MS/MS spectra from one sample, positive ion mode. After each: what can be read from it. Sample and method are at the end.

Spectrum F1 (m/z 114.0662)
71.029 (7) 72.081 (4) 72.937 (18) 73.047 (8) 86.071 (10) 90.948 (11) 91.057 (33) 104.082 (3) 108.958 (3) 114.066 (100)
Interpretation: Best ion formula, uncertain: C4H8N3O+. The call may need more than this one scan. Elutes at 768 s.

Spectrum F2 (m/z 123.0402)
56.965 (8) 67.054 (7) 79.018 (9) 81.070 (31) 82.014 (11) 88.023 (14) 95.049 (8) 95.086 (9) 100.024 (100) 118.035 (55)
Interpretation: Probably not a sample metabolite as such: magnesium adduct ion, MgC4H7N2O+. Elutes at 760 s.

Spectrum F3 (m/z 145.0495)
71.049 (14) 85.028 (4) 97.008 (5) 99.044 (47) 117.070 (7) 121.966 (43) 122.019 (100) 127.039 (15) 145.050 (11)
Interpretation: The ion is C6H9O4+. Some main peaks are unassigned, so the spectrum may be mixed. Elutes at 758 s.

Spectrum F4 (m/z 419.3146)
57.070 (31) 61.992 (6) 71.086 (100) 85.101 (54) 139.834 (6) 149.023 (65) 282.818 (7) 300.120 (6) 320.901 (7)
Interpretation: Ion C26H43O4+, likely [M+H]+ of C26H42O4; structure open. Elutes at 763 s.
Chance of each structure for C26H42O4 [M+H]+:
  Diisononyl phthalate, CC(C)CCCCCCOC(=O)c1ccccc1C(=O)OCCCCCCC(C)C: 0.30
  Bis(3,5,5-trimethylhexyl) phthalate, CC(CCOC(=O)c1ccccc1C(=O)OCCC(C)CC(C)(C)C)CC(C)(C)C: 0.05
  bis(2,4-dimethylheptyl) benzene-1,2-dicarboxylate, CCCC(C)CC(C)COC(=O)c1ccccc1C(=O)OCC(C)CC(C)CCC: 0.03
  not listed: 0.62
Fragment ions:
  57.070 C4H9+
  71.086 C5H11+
  85.101 C6H13+
  149.023 C8H5O3+

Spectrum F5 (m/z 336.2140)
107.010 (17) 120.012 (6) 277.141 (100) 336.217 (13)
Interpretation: Ion C17H31NNaO4+, likely [M+Na]+ of C17H31NO4; structure open. Class: Fatty Acyls. Elutes at 763 s.
Fragment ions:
  107.010 C4H4NaO2+
  277.141 C14H22NaO4+ (C3H9N lost)
  336.217 precursor

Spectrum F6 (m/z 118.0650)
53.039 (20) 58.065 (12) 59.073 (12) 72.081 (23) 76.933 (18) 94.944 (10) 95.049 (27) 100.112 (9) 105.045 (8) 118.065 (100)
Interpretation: The ion is C8H8N+. Elutes at 761 s.

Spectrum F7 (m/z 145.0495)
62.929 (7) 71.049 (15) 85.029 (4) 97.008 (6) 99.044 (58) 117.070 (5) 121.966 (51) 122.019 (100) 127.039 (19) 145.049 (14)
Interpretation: The ion is C6H9O4+. May be an in-source fragment. Some main peaks are unassigned, so the spectrum may be mixed. Elutes at 765 s.

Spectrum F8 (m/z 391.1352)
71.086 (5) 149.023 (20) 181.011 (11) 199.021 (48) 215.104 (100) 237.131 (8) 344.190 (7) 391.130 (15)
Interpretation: Ion C18H24NaO8+, likely [M+Na]+ of C18H24O8; structure open. Elutes at 761 s.
Fragment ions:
  71.086 C5H11+
  149.023 C8H5O3+
  181.011 C6H6NaO5+
  199.021 C6H8NaO6+
  215.104 C12H16NaO2+

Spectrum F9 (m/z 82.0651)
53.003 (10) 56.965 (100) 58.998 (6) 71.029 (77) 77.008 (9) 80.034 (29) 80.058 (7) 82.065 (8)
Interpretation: The ion is C5H8N+. This ion alone may not settle the call. Some main peaks are unassigned, so the spectrum may be mixed. Elutes at 764 s.

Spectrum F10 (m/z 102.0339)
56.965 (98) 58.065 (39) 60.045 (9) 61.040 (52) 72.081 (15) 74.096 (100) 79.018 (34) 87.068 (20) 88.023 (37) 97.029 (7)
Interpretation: Unknown. Elutes at 768 s.

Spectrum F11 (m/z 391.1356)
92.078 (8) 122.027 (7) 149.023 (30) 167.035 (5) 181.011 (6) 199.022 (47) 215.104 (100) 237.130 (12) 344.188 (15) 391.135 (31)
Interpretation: Ion C18H24NaO8+, likely [M+Na]+ of C18H24O8; structure open. Elutes at 770 s.
Fragment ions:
  149.023 C8H5O3+
  167.035 C8H7O4+
  181.011 C6H6NaO5+
  199.022 C6H8NaO6+
  215.104 C12H16NaO2+
  391.135 precursor

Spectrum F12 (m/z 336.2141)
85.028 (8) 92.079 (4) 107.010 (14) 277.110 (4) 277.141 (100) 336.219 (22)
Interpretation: Ion C17H31NNaO4+, likely [M+Na]+ of C17H31NO4; structure open. Class: Fatty Acyls. Elutes at 755 s.
Fragment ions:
  85.028 C4H5O2+
  107.010 C4H4NaO2+
  277.141 C14H22NaO4+ (C3H9N lost)

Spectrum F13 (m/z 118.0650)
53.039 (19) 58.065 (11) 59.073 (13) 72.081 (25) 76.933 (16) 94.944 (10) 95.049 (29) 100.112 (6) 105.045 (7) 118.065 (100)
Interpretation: The ion is C8H8N+. Elutes at 769 s.

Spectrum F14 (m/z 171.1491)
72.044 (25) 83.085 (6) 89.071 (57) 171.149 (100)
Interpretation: Ion C9H19N2O+, likely [M+H]+ of C9H18N2O; structure open. Elutes at 759 s.
Chance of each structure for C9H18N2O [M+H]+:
  3-Cyclohexyl-1,1-dimethylurea, CN(C)C(=O)NC1CCCCC1: 0.28
  not listed: 0.72
Fragment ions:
  72.044 C3H6NO+ (C6H13N lost)
  83.085 C6H11+ (C3H8N2O lost)
  89.071 C3H9N2O+ (C6H10 lost)
  171.149 precursor

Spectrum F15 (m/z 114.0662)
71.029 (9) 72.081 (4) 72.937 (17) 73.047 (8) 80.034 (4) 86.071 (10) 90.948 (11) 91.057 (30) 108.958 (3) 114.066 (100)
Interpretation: Best ion formula, uncertain: C4H8N3O+. The call may need more than this one scan. Elutes at 759 s.

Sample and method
Organism or sample type: Homo sapiens
Material: urine
Treatment: nonsmokers
Method: LC-MS/MS positive, data-dependent MS2 setting IE0
Study: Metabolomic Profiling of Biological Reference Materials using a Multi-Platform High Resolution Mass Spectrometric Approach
